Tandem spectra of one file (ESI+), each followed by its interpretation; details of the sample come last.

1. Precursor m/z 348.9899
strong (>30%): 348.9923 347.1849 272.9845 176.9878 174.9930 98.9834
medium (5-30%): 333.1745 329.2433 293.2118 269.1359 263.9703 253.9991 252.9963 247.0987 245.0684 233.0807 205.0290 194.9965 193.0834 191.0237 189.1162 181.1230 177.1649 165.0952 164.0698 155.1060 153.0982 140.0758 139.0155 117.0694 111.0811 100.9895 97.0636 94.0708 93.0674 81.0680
Fragments with one fitting formula: 117.0694 C9H9+. No formula scored well. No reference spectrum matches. Observed at 256 s.

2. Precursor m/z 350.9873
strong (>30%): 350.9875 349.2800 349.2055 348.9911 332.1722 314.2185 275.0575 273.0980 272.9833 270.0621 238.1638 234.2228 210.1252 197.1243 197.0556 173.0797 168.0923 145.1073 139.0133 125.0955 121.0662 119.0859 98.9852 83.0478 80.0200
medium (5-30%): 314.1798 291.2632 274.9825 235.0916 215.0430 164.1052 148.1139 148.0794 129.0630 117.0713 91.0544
Tentative composition C9H18Cl3NaO4P+. The selected precursor is its M+2 isotope peak. Observed at 258 s.

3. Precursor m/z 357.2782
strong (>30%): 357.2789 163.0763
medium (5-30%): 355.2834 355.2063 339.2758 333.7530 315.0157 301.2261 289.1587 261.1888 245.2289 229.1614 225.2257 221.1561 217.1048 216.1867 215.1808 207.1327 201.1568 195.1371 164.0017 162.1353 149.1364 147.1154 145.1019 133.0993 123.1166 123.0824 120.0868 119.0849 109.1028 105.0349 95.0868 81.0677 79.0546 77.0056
Ion formula C24H37O2+; adduct and structure open. This scan alone may not settle the call. Observed at 260 s.

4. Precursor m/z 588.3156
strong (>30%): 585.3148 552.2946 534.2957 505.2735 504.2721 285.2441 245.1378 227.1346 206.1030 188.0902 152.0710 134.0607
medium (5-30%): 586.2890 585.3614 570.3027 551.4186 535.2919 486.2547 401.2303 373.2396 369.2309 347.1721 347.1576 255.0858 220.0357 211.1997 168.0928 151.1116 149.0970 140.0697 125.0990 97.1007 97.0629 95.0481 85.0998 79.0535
Neutral losses: H2O to 570.3027, 2 H2O to 552.2946. Fragments with one fitting formula: 151.1116 C10H15O+, 97.1007 C7H13+, 79.0535 C6H7+. No formula scored well. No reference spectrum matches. Observed at 263 s.

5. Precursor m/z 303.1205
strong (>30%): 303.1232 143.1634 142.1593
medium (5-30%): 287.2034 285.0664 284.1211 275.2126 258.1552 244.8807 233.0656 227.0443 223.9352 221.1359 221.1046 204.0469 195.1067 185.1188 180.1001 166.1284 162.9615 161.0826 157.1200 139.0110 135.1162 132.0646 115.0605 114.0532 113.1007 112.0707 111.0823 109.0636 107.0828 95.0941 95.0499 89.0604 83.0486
Fragments with one fitting formula: 135.1162 C10H15+, 83.0486 C5H7O+. No formula scored well. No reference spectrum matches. Observed at 265 s.

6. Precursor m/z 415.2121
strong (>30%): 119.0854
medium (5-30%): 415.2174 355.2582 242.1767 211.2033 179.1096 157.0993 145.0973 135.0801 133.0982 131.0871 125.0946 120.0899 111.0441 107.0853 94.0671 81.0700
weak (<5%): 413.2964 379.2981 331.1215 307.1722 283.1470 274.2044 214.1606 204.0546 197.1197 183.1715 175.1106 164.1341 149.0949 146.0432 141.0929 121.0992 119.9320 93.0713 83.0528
C24H31O6+; most likely C24H30O6 as [M+H]+. No structure assigned. Estimated probability 0.76. Observed at 271 s.
Assigned peaks: m/z 81.0700 C6H9+ | m/z 107.0853 C8H11+ | m/z 111.0441 C6H7O2+ | m/z 119.0854 C9H11+ | m/z 135.0801 C9H11O+ | m/z 149.0949 C10H13O+ | m/z 175.1106 C12H15O+ | m/z 283.1470 C22H19+ loss of C2H12O6

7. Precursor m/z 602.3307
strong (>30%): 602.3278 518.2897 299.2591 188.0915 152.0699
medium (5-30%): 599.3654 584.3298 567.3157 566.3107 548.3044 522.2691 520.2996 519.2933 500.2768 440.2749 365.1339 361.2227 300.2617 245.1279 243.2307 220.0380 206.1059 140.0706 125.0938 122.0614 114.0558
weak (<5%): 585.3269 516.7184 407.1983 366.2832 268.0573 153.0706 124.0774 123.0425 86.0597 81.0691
Fragments with one fitting formula: 152.0699 C8H10NO2+, 140.0706 C7H10NO2+. No formula scored well. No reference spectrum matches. Observed at 279 s.

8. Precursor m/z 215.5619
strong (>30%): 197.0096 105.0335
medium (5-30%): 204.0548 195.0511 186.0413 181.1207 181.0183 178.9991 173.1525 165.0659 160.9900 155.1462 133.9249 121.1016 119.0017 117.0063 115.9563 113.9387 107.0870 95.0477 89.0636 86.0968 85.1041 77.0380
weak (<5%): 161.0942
No formula scored well. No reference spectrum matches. Observed at 289 s.

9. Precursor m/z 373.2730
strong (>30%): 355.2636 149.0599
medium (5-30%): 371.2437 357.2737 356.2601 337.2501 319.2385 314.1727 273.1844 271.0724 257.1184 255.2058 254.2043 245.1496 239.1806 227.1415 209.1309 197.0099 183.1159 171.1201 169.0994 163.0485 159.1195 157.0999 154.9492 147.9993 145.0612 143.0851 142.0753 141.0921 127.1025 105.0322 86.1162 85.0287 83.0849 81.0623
Tentative composition C24H37O3+. Estimated probability 0.84. Observed at 292 s.
Assigned peaks: m/z 83.0849 C6H11+ | m/z 85.0287 C4H5O2+ | m/z 143.0851 C11H11+ | m/z 149.0599 C9H9O2+ | m/z 157.0999 C12H13+ | m/z 183.1159 C14H15+ loss of C10H22O3 | m/z 273.1844 C18H25O2+ loss of C6H12O | m/z 355.2636 C24H35O2+ loss of H2O

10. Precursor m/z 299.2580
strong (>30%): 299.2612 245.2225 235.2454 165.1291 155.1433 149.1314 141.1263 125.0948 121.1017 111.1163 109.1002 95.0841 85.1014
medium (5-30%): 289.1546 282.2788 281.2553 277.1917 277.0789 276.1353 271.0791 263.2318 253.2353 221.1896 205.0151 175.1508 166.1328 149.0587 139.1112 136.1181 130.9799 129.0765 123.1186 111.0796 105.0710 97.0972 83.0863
Ion formula C18H35O3+; adduct and structure open. Observed at 294 s.

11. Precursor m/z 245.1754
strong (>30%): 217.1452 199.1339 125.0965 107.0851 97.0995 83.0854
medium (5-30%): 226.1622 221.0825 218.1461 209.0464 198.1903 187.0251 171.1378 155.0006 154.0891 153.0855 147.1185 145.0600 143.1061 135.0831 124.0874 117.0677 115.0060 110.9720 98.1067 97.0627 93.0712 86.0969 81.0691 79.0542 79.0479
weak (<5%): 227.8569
Neutral losses: C2H6O to 199.1339. Fragments with one fitting formula: 171.1378 C10H19O2+, 143.1061 C8H15O2+, 83.0854 C6H11+. No formula scored well. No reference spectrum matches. Observed at 298 s.

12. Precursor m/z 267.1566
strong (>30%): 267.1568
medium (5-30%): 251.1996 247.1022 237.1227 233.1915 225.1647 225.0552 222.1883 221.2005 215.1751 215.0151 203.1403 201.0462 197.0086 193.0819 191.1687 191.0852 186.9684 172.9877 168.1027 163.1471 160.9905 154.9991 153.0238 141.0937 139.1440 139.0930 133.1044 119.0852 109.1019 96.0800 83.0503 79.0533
Ion formula C13H24NaO4+; adduct and structure open. Another ion of the same compound would help confirm this. Some main peaks are unassigned, so the spectrum may be mixed. Observed at 298 s.

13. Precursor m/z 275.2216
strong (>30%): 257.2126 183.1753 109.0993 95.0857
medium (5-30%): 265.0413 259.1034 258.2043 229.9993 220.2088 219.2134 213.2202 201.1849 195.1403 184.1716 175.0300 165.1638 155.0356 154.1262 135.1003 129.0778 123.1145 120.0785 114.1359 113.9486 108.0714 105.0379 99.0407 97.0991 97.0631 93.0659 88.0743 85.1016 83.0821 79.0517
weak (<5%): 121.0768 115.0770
Ion formula C15H31O4+; adduct and structure open. Observed at 301 s.

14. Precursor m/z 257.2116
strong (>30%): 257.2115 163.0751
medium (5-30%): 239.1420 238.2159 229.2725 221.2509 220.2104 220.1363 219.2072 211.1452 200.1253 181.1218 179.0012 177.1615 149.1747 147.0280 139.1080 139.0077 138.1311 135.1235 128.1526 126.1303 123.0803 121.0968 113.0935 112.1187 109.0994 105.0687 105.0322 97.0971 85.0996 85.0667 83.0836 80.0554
Tentative composition C15H29O3+. Another ion of the same compound would help confirm this. Observed at 303 s.

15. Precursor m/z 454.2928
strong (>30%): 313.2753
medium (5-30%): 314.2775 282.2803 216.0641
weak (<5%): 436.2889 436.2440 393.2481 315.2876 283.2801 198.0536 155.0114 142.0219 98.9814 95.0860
Ion formula C21H45NO7P+; adduct and structure open. This scan alone may not settle the call. Observed at 306 s.

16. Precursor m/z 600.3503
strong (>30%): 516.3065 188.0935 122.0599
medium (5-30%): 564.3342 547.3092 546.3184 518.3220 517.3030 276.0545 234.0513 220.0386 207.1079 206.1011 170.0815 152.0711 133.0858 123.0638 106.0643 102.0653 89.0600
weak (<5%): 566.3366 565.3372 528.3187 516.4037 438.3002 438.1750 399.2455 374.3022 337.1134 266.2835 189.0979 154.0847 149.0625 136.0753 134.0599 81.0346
Neutral losses: 3 H2O to 546.3184. Fragments with one fitting formula: 133.0858 C6H13O3+, 122.0599 C7H8NO+, 89.0600 C4H9O2+. No formula scored well. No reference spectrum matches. Observed at 307 s.

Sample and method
Species: Homo sapiens
MS platform: maXis
Treatment: antibiotic use within <1 month
Extract: 90% EtOH
Material: stool
Clinical group: born by C-section
Data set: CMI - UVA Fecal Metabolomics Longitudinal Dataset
Keywords: CMI, GNPS, Fecal, Metabolomics
